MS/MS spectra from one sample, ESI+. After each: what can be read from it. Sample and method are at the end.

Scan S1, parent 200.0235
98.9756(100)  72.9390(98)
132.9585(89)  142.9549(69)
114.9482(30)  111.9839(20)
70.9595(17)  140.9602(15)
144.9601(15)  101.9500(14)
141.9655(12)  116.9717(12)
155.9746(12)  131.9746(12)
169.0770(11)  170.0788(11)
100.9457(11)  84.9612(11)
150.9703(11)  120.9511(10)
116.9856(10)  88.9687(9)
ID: Reads as inorganic or metal-containing ion. Eluted at 13.6 min.

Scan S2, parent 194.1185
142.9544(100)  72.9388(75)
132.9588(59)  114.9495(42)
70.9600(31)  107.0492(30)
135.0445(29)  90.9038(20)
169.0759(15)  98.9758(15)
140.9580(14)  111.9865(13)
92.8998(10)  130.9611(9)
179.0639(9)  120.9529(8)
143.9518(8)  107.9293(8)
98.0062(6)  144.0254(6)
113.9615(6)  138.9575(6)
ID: Reads as inorganic or metal-containing ion. Eluted at 13.7 min.

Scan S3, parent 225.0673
179.0605(100)[C12H7N2+]  98.9743(14)
171.0553(12)[C10H7N2O+]  180.0636(11)
138.9610(11)  155.0648(10)
148.9606(9)  105.0402(8)
91.0523(7)  110.0719(7)
72.9360(6)  136.9371(6)
137.0587(6)  152.0526(6)
134.9586(6)  142.9034(6)
176.0591(6)  101.9686(6)
112.0495(6)  207.0529(6)
120.0449(6)[C7H6NO+]  102.9676(5)
ID: [M+H]+ of C13H8N2O2; a weak lead is phenazine-1-carboxylic acid, O=C(O)c1cccc2nc3ccccc3nc12 or something close to it. A better scan would help confirm this. Eluted at 16.0 min.
Possible structures for C13H8N2O2 [M+H]+ (probability): phenazine-1-carboxylic acid, O=C(O)c1cccc2nc3ccccc3nc12: 0.28; none of these: 0.72

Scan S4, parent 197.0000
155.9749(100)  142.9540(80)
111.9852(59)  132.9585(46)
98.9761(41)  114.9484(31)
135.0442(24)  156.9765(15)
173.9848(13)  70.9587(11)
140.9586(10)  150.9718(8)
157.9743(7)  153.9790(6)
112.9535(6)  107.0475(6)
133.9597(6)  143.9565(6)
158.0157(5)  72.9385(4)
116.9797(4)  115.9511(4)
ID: Reads as inorganic or metal-containing ion. Eluted at 13.9 min.

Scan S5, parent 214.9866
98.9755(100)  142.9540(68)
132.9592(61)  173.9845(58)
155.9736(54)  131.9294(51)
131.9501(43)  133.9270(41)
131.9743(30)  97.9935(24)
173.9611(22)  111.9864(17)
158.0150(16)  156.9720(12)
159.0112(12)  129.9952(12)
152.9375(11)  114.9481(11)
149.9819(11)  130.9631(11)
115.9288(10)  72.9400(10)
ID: Reads as inorganic or metal-containing ion. Eluted at 13.4 min.

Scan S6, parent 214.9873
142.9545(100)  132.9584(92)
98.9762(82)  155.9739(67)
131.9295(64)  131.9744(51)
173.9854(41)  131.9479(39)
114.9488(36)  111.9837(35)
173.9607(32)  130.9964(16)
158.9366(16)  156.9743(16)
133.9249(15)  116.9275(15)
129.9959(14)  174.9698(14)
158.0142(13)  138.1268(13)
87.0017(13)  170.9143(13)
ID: Reads as inorganic or metal-containing ion. Eluted at 13.9 min.

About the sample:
Organism: Pseudomonas aeruginosa
Instrument: maXis
Strain: PA14
Method: Bruker maXis LC-MS/MS
Title: MIMB Feature Based Molecular Networking for Metabolite Annotation Sample Data
